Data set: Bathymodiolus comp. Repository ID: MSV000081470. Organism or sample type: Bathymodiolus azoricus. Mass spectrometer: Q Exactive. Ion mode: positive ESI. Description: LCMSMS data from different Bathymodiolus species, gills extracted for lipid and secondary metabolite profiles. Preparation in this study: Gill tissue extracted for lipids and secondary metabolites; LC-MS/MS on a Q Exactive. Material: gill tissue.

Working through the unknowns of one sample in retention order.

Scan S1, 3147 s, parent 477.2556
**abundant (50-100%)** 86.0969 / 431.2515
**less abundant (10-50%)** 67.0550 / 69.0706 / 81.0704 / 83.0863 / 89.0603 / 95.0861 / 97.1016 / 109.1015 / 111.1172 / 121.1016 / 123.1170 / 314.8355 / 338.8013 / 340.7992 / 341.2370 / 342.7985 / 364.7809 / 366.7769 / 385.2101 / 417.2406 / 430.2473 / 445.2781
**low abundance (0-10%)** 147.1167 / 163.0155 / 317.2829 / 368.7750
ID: Precursor loses CH2O2 to 431.2515. By mass alone: 147.1167 C11H15+, 123.1170 C9H15+, 121.1016 C9H13+, 111.1172 C8H15+, 109.1015 C8H13+, 97.1016 C7H13+, 95.0861 C7H11+, 89.0603 C4H9O2+, 86.0969 C5H12N+, 83.0863 C6H11+, 81.0704 C6H9+, 69.0706 C5H9+, 67.0550 C5H7+. Candidate ion formulas, none certain: C20H37N4O9+ 0.31.

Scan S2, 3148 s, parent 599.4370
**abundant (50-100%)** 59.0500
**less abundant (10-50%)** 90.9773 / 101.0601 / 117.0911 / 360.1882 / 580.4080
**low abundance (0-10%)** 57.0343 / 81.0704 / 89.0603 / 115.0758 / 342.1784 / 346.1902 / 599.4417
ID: [M+H]+ of C30H62O11; a weak lead is CC(O)COC(C)COC(C)COC(C)COC(C)COCC(C)OCC(C)OCC(C)OCC(C)OCC(C)O or something close to it. Likely class: Organooxygen compounds. Estimated probability 0.52.
Annotated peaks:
- 599.4417 C30H63O11+ precursor
- 117.0911 C6H13O2+
- 101.0601 C5H9O2+
- 59.0500 C3H7O+
- 57.0343 C3H5O+
Candidates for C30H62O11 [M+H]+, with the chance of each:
- PPG (10), CC(O)COC(C)COC(C)COC(C)COC(C)COC(C)COC(C)COC(C)COC(C)COC(C)CO 30%
- CC(O)COC(C)COC(C)COC(C)COC(C)COCC(C)OCC(C)OCC(C)OCC(C)OCC(C)O 13%
- none of these 57%

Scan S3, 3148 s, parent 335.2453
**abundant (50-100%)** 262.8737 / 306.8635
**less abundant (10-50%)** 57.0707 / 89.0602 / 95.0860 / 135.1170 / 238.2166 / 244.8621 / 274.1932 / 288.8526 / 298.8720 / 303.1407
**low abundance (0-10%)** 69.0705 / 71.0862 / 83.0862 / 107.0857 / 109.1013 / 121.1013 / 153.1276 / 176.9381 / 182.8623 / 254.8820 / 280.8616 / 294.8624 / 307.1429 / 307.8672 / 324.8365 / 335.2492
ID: By mass alone: 135.1170 C10H15+, 109.1013 C8H13+, 107.0857 C8H11+, 95.0860 C7H11+, 89.0602 C4H9O2+, 71.0862 C5H11+.

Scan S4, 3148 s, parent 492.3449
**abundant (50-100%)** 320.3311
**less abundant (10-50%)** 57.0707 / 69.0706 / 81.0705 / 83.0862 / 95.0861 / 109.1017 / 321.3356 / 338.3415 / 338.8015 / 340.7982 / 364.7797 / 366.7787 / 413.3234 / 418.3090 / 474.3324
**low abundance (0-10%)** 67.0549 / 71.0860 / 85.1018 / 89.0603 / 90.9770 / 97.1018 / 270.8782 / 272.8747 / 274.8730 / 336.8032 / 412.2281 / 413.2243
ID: Likely the lipid LPE O-20:2 (C25H50NO6P, [M+H]+). Estimated probability 0.83.
Annotated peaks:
- 418.3090 C22H45NO4P+ (loss of C3H6O2)
- 338.3415 C22H44NO+
- 320.3311 C22H42N+
- 109.1017 C8H13+
- 97.1018 C7H13+
- 95.0861 C7H11+
- 85.1018 C6H13+
- 83.0862 C6H11+
- 81.0705 C6H9+
- 71.0860 C5H11+
- 69.0706 C5H9+
- 67.0549 C5H7+
- 57.0707 C4H9+

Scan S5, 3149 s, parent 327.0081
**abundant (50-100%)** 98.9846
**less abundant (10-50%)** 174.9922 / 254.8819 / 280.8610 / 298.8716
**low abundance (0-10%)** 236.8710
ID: Best ion formula, uncertain: C9H19Cl3O4P+.

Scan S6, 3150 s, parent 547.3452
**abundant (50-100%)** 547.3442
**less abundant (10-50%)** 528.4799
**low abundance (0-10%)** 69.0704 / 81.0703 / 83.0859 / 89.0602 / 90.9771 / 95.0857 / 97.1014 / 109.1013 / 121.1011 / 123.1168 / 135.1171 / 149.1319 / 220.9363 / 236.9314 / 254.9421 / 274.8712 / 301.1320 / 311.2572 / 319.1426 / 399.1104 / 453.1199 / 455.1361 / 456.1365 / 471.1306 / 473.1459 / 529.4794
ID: By mass alone: 135.1171 C10H15+, 123.1168 C9H15+, 121.1011 C9H13+, 109.1013 C8H13+, 97.1014 C7H13+, 95.0857 C7H11+, 89.0602 C4H9O2+, 83.0859 C6H11+, 81.0703 C6H9+, 69.0704 C5H9+. Often a marker: 89.0602 (polyethylene glycol unit); isomers are possible.

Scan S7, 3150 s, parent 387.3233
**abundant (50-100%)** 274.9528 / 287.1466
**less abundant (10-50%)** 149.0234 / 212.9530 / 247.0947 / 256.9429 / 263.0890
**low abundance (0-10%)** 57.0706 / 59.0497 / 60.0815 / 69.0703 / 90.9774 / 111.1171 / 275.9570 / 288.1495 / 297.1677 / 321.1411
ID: The ion is C24H44NaO2+. Another ion of the same compound would help confirm this. Some main peaks are unassigned, so the spectrum may be mixed.

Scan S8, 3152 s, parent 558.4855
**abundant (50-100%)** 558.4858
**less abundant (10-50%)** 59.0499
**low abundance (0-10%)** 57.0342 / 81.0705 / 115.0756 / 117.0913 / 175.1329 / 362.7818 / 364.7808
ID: Tentatively the lipid Cer 34:2;O2 (C34H65NO3, [M+Na]+). Another ion of the same compound would help confirm this. Estimated probability 0.69.
Annotated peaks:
- 558.4858 C34H65NNaO3+ precursor
- 175.1329 C9H19O3+
- 117.0913 C6H13O2+
- 59.0499 C3H7O+
- 57.0342 C3H5O+
